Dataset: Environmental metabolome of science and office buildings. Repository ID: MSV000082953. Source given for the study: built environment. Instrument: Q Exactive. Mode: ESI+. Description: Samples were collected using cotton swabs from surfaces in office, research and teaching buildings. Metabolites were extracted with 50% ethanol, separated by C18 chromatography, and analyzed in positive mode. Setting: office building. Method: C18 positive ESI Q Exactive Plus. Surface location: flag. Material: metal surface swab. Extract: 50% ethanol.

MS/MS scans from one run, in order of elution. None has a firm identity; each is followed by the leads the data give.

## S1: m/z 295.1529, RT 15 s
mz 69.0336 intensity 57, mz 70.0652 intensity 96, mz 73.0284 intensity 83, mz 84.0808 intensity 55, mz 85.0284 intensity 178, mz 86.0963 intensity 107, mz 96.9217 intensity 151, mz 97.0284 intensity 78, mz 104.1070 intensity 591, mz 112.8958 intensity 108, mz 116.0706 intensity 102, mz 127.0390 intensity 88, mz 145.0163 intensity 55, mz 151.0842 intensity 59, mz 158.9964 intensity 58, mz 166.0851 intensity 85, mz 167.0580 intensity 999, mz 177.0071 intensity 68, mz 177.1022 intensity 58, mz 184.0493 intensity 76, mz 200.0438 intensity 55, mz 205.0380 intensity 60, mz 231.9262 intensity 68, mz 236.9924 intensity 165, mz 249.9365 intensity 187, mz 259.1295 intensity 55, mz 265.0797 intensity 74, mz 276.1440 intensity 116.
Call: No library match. No formula scored well. Low-mass fragments fit 127.0390 C6H7O3+, 116.0706 C5H10NO2+, 104.1070 C5H14NO+, 97.0284 C5H5O2+, 86.0963 C5H12N+, 85.0284 C4H5O2+, 84.0808 C5H10N+, 73.0284 C3H5O2+, 70.0652 C4H8N+, 69.0336 C4H5O+. Commonly read as 104.1070 (choline), though other structures fit.

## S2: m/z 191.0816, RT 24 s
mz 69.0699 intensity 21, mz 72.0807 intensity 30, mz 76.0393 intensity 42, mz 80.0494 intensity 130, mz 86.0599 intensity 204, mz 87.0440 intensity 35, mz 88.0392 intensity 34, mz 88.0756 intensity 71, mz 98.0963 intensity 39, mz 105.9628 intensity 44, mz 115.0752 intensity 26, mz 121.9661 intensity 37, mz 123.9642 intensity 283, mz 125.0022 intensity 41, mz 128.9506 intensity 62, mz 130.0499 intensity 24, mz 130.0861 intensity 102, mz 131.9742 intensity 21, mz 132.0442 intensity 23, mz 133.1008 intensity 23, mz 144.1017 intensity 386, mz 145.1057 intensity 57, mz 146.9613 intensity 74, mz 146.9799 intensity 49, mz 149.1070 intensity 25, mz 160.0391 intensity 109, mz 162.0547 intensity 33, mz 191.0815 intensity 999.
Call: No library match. No formula scored well. Precursor loses CH5N to 160.0391. Low-mass fragments fit 115.0752 C6H11O2+, 87.0440 C4H7O2+, 80.0494 C5H6N+, 69.0699 C5H9+.

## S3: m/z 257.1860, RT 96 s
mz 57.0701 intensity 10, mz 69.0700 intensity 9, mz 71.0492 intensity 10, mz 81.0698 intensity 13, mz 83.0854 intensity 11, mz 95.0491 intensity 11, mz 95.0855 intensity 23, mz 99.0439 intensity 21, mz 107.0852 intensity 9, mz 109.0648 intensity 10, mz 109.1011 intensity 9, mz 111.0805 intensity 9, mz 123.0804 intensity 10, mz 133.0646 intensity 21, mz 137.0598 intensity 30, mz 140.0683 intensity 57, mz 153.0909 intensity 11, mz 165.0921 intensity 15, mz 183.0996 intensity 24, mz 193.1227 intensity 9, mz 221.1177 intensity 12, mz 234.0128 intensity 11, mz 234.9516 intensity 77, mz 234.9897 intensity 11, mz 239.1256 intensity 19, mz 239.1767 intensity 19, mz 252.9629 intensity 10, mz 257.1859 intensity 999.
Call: Ion formula probably C13H25N2O3+. Another ion of the same compound would help confirm this.

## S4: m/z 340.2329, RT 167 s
mz 59.0494 intensity 56 C3H7O+, mz 87.0441 intensity 252 C4H7O2+, mz 89.0597 intensity 477 C4H9O2+, mz 95.0491 intensity 32 C6H7O+, mz 99.0440 intensity 48 C5H7O2+, mz 101.0598 intensity 48 C5H9O2+, mz 103.0389 intensity 400 C4H7O3+, mz 103.0756 intensity 41 C5H11O2+, mz 107.0856 intensity 34 C8H11+, mz 109.0648 intensity 39 C7H9O+, mz 111.0806 intensity 30 C7H11O+, mz 131.0702 intensity 103 C6H11O3+, mz 133.0859 intensity 329 C6H13O3+, mz 137.0598 intensity 76 C8H9O2+, mz 147.0652 intensity 81 C6H11O4+, mz 175.0967 intensity 65 C8H15O4+, mz 177.1127 intensity 63 C8H17O4+, mz 181.0495 intensity 188, mz 182.0532 intensity 73, mz 191.0914 intensity 32, mz 207.1210 intensity 42, mz 235.1167 intensity 34, mz 237.0274 intensity 31, mz 322.1326 intensity 36, mz 322.2470 intensity 42, mz 323.1466 intensity 51, mz 323.1818 intensity 65, mz 340.2331 intensity 999 precursor.
Call: Ion formula probably C15H34NO7+. Another ion of the same compound would help confirm this. Estimated probability 0.64.

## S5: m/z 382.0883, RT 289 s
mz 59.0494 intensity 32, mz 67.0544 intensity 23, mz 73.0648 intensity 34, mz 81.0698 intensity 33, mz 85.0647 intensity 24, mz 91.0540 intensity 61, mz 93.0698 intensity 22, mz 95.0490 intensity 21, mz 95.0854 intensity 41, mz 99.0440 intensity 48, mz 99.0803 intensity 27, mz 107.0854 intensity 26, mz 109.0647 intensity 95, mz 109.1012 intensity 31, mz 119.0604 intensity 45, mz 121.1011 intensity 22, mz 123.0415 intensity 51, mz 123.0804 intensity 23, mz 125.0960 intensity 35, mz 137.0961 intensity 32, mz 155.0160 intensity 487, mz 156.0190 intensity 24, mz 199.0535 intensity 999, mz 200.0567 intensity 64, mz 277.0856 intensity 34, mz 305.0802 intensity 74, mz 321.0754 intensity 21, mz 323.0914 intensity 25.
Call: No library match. No formula scored well. Low-mass fragments fit 109.0647 C7H9O+, 91.0540 C7H7+.

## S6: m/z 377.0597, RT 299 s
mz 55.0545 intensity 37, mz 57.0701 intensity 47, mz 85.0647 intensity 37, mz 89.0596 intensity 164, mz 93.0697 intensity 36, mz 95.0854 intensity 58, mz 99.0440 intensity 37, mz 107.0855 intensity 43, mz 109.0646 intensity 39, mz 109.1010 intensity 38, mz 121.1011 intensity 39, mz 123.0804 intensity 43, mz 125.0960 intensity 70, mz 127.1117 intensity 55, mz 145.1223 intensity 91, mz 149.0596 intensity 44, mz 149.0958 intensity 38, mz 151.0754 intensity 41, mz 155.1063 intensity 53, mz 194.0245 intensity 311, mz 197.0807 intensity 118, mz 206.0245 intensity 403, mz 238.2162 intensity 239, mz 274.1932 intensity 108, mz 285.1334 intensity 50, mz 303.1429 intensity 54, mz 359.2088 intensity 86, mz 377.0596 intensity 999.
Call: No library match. No formula scored well. Low-mass fragments fit 155.1063 C9H15O2+, 151.0754 C9H11O2+, 149.0958 C10H13O+, 145.1223 C8H17O2+, 127.1117 C8H15O+, 125.0960 C8H13O+, 123.0804 C8H11O+, 121.1011 C9H13+, 109.1010 C8H13+, 109.0646 C7H9O+, 107.0855 C8H11+, 99.0440 C5H7O2+, 95.0854 C7H11+, 93.0697 C7H9+, 89.0596 C4H9O2+, 85.0647 C5H9O+, 57.0701 C4H9+, 55.0545 C4H7+. Commonly read as 89.0596 (polyethylene glycol unit), though other structures fit.

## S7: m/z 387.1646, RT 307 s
mz 55.0546 intensity 88 C4H7+, mz 67.0543 intensity 58 C5H7+, mz 69.0699 intensity 71 C5H9+, mz 71.0492 intensity 392 C4H7O+, mz 79.0541 intensity 52 C6H7+, mz 81.0335 intensity 75 C5H5O+, mz 81.0699 intensity 97 C6H9+, mz 83.0854 intensity 108 C6H11+, mz 93.0700 intensity 75 C7H9+, mz 95.0854 intensity 101 C7H11+, mz 97.1012 intensity 213 C7H13+, mz 99.0441 intensity 83 C5H7O2+, mz 107.0856 intensity 97 C8H11+, mz 109.0284 intensity 921 C6H5O2+, mz 109.1012 intensity 58 C8H13+, mz 111.0805 intensity 72 C7H11O+, mz 125.0960 intensity 244 C8H13O+, mz 127.0389 intensity 999 C6H7O3+, mz 137.0598 intensity 175 C8H9O2+, mz 154.0860 intensity 54, mz 167.0702 intensity 151 C9H11O3+, mz 169.0495 intensity 658 C8H9O4+, mz 181.0497 intensity 76 C9H9O4+, mz 189.1122 intensity 151 C9H17O4+, mz 197.0808 intensity 431 C10H13O4+, mz 239.0907 intensity 72 C12H15O5+, mz 241.1796 intensity 79 C14H25O3+, mz 337.1068 intensity 90.
Call: C18H27O9+; most likely C18H26O9 as [M+H]+. No structure assigned. Estimated probability 0.79.
Possible structures (probability): C=CCOC1OC(COC(C)=O)C(OC(C)=O)C(OCC=C)C1OC(C)=O as [M+H]+: 0.30 | CC(=O)OCC1OC(OC2C3COC(O3)C3OC23)C(OC(C)=O)C(C)C1C as [M+H]+: 0.16 | C=CCOC1C(COC(C)=O)OC(OC(C)=O)C(OCC=C)C1OC(C)=O as [M+H]+: 0.11 | CC(=O)OCC1OC(OC(C)(C)C)C(OC(C)=O)C(OC(C)=O)C1OC(C)=O as [M+H-H2O]+: 0.04 | other: 0.39

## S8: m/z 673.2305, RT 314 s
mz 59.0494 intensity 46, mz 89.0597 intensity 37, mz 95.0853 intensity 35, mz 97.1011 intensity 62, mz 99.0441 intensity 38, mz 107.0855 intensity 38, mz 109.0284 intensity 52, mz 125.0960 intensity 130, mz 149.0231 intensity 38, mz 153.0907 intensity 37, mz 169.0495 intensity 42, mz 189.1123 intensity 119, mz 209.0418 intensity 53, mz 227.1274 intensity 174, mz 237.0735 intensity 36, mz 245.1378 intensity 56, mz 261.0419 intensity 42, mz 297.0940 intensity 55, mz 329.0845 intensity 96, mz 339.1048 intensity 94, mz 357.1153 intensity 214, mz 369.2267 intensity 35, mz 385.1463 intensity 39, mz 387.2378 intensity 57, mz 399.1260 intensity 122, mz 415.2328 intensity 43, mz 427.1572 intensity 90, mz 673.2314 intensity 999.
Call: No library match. Ranked ion formulas (unconfirmed): C28H42NaO17+ (score 0.26, explains 96%). Low-mass fragments fit 169.0495 C8H9O4+, 125.0960 C8H13O+, 109.0284 C6H5O2+, 107.0855 C8H11+, 99.0441 C5H7O2+, 97.1011 C7H13+, 95.0853 C7H11+, 89.0597 C4H9O2+, 59.0494 C3H7O+. Commonly read as 89.0597 (polyethylene glycol unit), though other structures fit.

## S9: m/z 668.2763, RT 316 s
mz 69.0335 intensity 42 C4H5O+, mz 71.0491 intensity 235 C4H7O+, mz 81.0334 intensity 88 C5H5O+, mz 89.0597 intensity 74 C4H9O2+, mz 97.0284 intensity 488 C5H5O2+, mz 99.0440 intensity 84 C5H7O2+, mz 109.0284 intensity 908 C6H5O2+, mz 125.0961 intensity 68 C8H13O+, mz 127.0389 intensity 999 C6H7O3+, mz 139.0389 intensity 218 C7H7O3+, mz 139.0751 intensity 58 C8H11O2+, mz 167.0700 intensity 162 C9H11O3+, mz 169.0494 intensity 788 C8H9O4+, mz 187.0602 intensity 130 C8H11O5+, mz 189.1122 intensity 57 C9H17O4+, mz 197.0807 intensity 380 C10H13O4+, mz 211.0599 intensity 153 C10H11O5+, mz 227.1257 intensity 56, mz 229.0704 intensity 86 C10H13O6+, mz 239.0911 intensity 152 C12H15O5+, mz 247.0809 intensity 75 C10H15O7+, mz 257.1010 intensity 63 C12H17O6+, mz 267.1212 intensity 56, mz 275.1122 intensity 123 C12H19O7+, mz 281.1747 intensity 44 C16H25O4+, mz 317.1230 intensity 55 C14H21O8+, mz 351.1762 intensity 42, mz 609.2438 intensity 44.
Call: Ion formula probably C28H46NO17+. Estimated probability 0.61.

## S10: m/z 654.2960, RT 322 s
mz 69.0336 intensity 70 C4H5O+, mz 71.0492 intensity 334 C4H7O+, mz 81.0335 intensity 93 C5H5O+, mz 89.0598 intensity 62 C4H9O2+, mz 97.0284 intensity 999 C5H5O2+, mz 97.1011 intensity 58 C7H13+, mz 99.0441 intensity 169 C5H7O2+, mz 109.0284 intensity 681 C6H5O2+, mz 125.0961 intensity 93 C8H13O+, mz 127.0389 intensity 996 C6H7O3+, mz 139.0390 intensity 126 C7H7O3+, mz 139.0752 intensity 67 C8H11O2+, mz 145.0495 intensity 87 C6H9O4+, mz 167.0702 intensity 155 C9H11O3+, mz 169.0494 intensity 322 C8H9O4+, mz 184.0733 intensity 73, mz 187.0602 intensity 133 C8H11O5+, mz 197.0807 intensity 346 C10H13O4+, mz 205.0697 intensity 90 C8H13O6+, mz 215.0912 intensity 178 C10H15O5+, mz 227.1273 intensity 93 C12H19O4+, mz 233.1017 intensity 146 C10H17O6+, mz 239.0906 intensity 83 C12H15O5+, mz 257.1013 intensity 73 C12H17O6+, mz 267.1211 intensity 74, mz 275.1122 intensity 252 C12H19O7+, mz 285.1328 intensity 57 C14H21O6+, mz 303.1437 intensity 60 C14H23O7+.
Call: Ion formula probably C28H48NO16+. Estimated probability 0.79.

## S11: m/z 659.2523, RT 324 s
mz 59.0494 intensity 65 C3H7O+, mz 81.0698 intensity 58 C6H9+, mz 83.0855 intensity 62 C6H11+, mz 89.0596 intensity 62 C4H9O2+, mz 97.1011 intensity 92 C7H13+, mz 107.0854 intensity 79 C8H11+, mz 123.0804 intensity 67 C8H11O+, mz 125.0961 intensity 172 C8H13O+, mz 153.0907 intensity 62 C9H13O2+, mz 189.1121 intensity 200 C9H17O4+, mz 227.1274 intensity 288 C12H19O4+, mz 228.1240 intensity 64, mz 255.0835 intensity 71 C10H16NaO6+, mz 269.0626 intensity 63 C10H14NaO7+, mz 297.0941 intensity 327 C12H18NaO7+, mz 315.1045 intensity 178 C12H20NaO8+, mz 325.1251 intensity 151 C14H22NaO7+, mz 339.1044 intensity 64 C14H20NaO8+, mz 343.1357 intensity 58 C14H24NaO8+, mz 357.1150 intensity 100 C14H22NaO9+, mz 367.1358 intensity 124 C16H24NaO8+, mz 385.1463 intensity 345 C16H26NaO9+, mz 397.2239 intensity 64, mz 413.1777 intensity 104 C18H30NaO9+, mz 427.1569 intensity 214 C18H28NaO10+, mz 455.1883 intensity 208 C20H32NaO10+, mz 472.2535 intensity 75, mz 659.2501 intensity 999 precursor.
Call: Ion formula probably C28H44NaO16+. Another ion of the same compound would help confirm this. Estimated probability 0.75.

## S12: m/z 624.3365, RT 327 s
mz 55.0546 intensity 17 C4H7+, mz 59.0495 intensity 20 C3H7O+, mz 67.0544 intensity 19 C5H7+, mz 81.0698 intensity 19 C6H9+, mz 83.0854 intensity 22 C6H11+, mz 89.0599 intensity 18 C4H9O2+, mz 93.0699 intensity 19 C7H9+, mz 95.0854 intensity 22 C7H11+, mz 97.1012 intensity 55 C7H13+, mz 99.0442 intensity 17 C5H7O2+, mz 107.0854 intensity 31 C8H11+, mz 109.1013 intensity 20 C8H13+, mz 123.0416 intensity 18 C5H8NaO2+, mz 123.0803 intensity 21 C8H11O+, mz 125.0962 intensity 84 C8H13O+, mz 135.0805 intensity 25 C9H11O+, mz 153.0912 intensity 28 C9H13O2+, mz 163.1117 intensity 15 C11H15O+, mz 170.1174 intensity 41 C9H16NO2+, mz 189.1121 intensity 72 C9H17O4+, mz 210.1100 intensity 292 C9H17NNaO3+, mz 211.0942 intensity 85 C9H16NaO4+, mz 213.1123 intensity 20 C11H17O4+, mz 224.1256 intensity 17 C10H19NNaO3+, mz 227.1277 intensity 109 C12H19O4+, mz 436.2308 intensity 150 C21H35NNaO7+, mz 437.2145 intensity 110 C21H34NaO8+, mz 624.3345 intensity 999 precursor.
Call: C30H51NNaO11+; most likely C30H51NO11 as [M+Na]+. No structure assigned. Estimated probability 0.80.

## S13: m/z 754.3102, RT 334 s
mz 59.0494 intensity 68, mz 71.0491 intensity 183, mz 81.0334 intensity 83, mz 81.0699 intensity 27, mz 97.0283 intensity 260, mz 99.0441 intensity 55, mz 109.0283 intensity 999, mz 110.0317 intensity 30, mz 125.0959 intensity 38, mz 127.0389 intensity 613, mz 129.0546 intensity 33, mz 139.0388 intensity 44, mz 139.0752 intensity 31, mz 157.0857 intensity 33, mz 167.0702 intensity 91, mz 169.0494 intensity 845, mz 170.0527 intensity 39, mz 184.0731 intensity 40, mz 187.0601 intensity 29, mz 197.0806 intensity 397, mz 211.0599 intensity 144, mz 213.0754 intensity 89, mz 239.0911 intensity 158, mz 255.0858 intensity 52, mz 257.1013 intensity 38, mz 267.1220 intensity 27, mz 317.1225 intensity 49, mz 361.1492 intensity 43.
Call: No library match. Ranked ion formulas (unconfirmed): C32H52NO19+ (score 0.20, explains 97%). Low-mass fragments fit 169.0494 C8H9O4+, 167.0702 C9H11O3+, 127.0389 C6H7O3+, 109.0283 C6H5O2+, 99.0441 C5H7O2+, 97.0283 C5H5O2+, 81.0334 C5H5O+, 71.0491 C4H7O+, 59.0494 C3H7O+.

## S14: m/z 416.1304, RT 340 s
mz 55.0545 intensity 87 C4H7+, mz 67.0543 intensity 49 C5H7+, mz 71.0491 intensity 247 C4H7O+, mz 81.0699 intensity 49 C6H9+, mz 83.0854 intensity 127 C6H11+, mz 91.0540 intensity 60 C7H7+, mz 93.0698 intensity 43 C7H9+, mz 97.1011 intensity 370 C7H13+, mz 107.0855 intensity 103 C8H11+, mz 109.0283 intensity 156 C6H5O2+, mz 109.0648 intensity 60 C7H9O+, mz 119.0854 intensity 401 C9H11+, mz 120.0888 intensity 52, mz 125.0960 intensity 462 C8H13O+, mz 126.0994 intensity 53, mz 127.0389 intensity 464 C6H7O3+, mz 128.0423 intensity 41, mz 135.0803 intensity 56 C9H11O+, mz 155.0159 intensity 825 C7H7O2S+, mz 169.0493 intensity 70 C8H9O4+, mz 171.1017 intensity 40 C9H15O3+, mz 184.0426 intensity 999 C8H10NO2S+, mz 185.0458 intensity 57, mz 189.1120 intensity 333 C9H17O4+, mz 197.0807 intensity 149 C10H13O4+, mz 198.0581 intensity 57 C9H12NO2S+, mz 227.1275 intensity 156 C12H19O4+, mz 228.0687 intensity 165 C10H14NO3S+.
Call: Ion formula probably C17H26N3O5S2+. Estimated probability 0.59.

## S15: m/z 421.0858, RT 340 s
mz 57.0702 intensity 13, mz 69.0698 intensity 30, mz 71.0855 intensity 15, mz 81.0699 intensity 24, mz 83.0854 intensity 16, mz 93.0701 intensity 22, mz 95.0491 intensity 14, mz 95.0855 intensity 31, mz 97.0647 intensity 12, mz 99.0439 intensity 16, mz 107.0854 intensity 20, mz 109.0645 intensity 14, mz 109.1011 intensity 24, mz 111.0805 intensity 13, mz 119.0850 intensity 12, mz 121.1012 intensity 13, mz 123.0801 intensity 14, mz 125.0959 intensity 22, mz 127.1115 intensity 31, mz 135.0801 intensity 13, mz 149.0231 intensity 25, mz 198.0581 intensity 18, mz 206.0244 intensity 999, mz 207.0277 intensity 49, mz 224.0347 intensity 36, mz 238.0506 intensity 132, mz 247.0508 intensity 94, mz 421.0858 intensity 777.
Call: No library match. Ranked ion formulas (unconfirmed): C17H22N2NaO5S2+ (score 0.19, explains 100%).

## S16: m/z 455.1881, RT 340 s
mz 59.0494 intensity 25 C3H7O+, mz 67.0544 intensity 21 C5H7+, mz 69.0699 intensity 21 C5H9+, mz 71.0491 intensity 24 C4H7O+, mz 81.0335 intensity 34 C5H5O+, mz 81.0698 intensity 31 C6H9+, mz 83.0854 intensity 35 C6H11+, mz 93.0699 intensity 26 C7H9+, mz 95.0491 intensity 21 C6H7O+, mz 95.0855 intensity 28 C7H11+, mz 97.1012 intensity 49 C7H13+, mz 99.0439 intensity 24 C5H7O2+, mz 101.0596 intensity 91 C5H9O2+, mz 107.0855 intensity 31 C8H11+, mz 109.0284 intensity 25 C6H5O2+, mz 109.1012 intensity 36 C8H13+, mz 125.0960 intensity 55 C8H13O+, mz 127.1117 intensity 24 C8H15O+, mz 163.0748 intensity 21 C10H11O2+, mz 189.1118 intensity 37 C9H17O4+, mz 193.1222 intensity 37 C12H17O2+, mz 211.1323 intensity 30 C12H19O3+, mz 227.1273 intensity 52 C12H19O4+, mz 307.1158 intensity 26 C14H20NaO6+, mz 367.1356 intensity 106 C16H24NaO8+ loss of C4H8O2, mz 395.1669 intensity 135 C18H28NaO8+ loss of C2H4O2, mz 437.2503 intensity 20, mz 455.1882 intensity 999 precursor.
Call: Ion formula probably C20H32NaO10+. Estimated probability 0.57.

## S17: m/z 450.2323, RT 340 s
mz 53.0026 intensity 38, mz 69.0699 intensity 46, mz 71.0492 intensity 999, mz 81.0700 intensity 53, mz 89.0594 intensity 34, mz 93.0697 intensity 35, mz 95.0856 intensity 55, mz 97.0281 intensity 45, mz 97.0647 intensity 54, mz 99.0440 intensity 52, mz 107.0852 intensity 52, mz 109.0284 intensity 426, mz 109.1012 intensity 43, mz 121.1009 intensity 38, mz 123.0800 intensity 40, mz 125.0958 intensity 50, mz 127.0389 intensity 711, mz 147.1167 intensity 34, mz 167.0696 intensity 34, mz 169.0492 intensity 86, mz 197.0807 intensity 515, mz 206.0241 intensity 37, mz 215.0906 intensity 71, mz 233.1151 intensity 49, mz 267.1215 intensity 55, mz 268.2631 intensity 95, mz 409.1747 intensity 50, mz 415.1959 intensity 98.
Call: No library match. No formula scored well. Low-mass fragments fit 127.0389 C6H7O3+, 125.0958 C8H13O+, 109.0284 C6H5O2+, 107.0852 C8H11+, 99.0440 C5H7O2+, 97.0647 C6H9O+, 95.0856 C7H11+, 81.0700 C6H9+, 71.0492 C4H7O+.

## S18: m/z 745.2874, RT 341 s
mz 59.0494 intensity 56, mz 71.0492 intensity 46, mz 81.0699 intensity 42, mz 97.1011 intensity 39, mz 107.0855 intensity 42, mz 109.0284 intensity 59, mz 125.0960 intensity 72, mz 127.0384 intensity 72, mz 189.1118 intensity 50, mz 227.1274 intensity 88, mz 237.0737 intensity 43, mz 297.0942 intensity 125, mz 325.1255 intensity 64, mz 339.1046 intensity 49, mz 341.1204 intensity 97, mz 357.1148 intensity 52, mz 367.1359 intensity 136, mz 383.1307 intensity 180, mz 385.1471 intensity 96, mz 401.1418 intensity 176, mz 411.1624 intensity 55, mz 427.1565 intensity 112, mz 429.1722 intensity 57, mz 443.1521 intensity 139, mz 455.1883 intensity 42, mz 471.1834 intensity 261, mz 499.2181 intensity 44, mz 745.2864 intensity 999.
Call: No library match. Ranked ion formulas (unconfirmed): C32H50NaO18+ (score 0.35, explains 100%). Low-mass fragments fit 127.0384 C6H7O3+, 125.0960 C8H13O+, 109.0284 C6H5O2+, 107.0855 C8H11+, 97.1011 C7H13+, 81.0699 C6H9+, 71.0492 C4H7O+, 59.0494 C3H7O+.

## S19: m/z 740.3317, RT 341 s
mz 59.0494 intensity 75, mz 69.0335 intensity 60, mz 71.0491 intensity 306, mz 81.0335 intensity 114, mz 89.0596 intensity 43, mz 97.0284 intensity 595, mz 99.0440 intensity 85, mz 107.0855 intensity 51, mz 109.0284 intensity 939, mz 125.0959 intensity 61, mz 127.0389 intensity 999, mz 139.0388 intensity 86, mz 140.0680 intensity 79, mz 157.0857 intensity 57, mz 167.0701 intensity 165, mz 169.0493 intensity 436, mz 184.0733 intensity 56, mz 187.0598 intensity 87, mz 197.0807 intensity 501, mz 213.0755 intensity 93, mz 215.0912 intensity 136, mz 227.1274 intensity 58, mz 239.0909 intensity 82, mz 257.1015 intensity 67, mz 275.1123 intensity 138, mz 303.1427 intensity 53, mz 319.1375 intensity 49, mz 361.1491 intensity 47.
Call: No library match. Ranked ion formulas (unconfirmed): C32H54NO18+ (score 0.55, explains 97%). If right, neutral C32H50O18, [M+NH4]+. Assuming C32H54NO18+: fragments: 361.1491 C16H25O9+, 319.1375 C14H23O8+, 303.1427 C14H23O7+, 275.1123 C12H19O7+, 257.1015 C12H17O6+, 239.0909 C12H15O5+, 227.1274 C12H19O4+, 215.0912 C10H15O5+, 213.0755 C10H13O5+, 197.0807 C10H13O4+, 187.0598 C8H11O5+, 169.0493 C8H9O4+, 167.0701 C9H11O3+, 157.0857 C8H13O3+, 139.0388 C7H7O3+, 127.0389 C6H7O3+, 125.0959 C8H13O+, 109.0284 C6H5O2+, 107.0855 C8H11+, 99.0440 C5H7O2+, 97.0284 C5H5O2+, 89.0596 C4H9O2+, 81.0335 C5H5O+, 71.0491 C4H7O+, 69.0335 C4H5O+, 59.0494 C3H7O+.
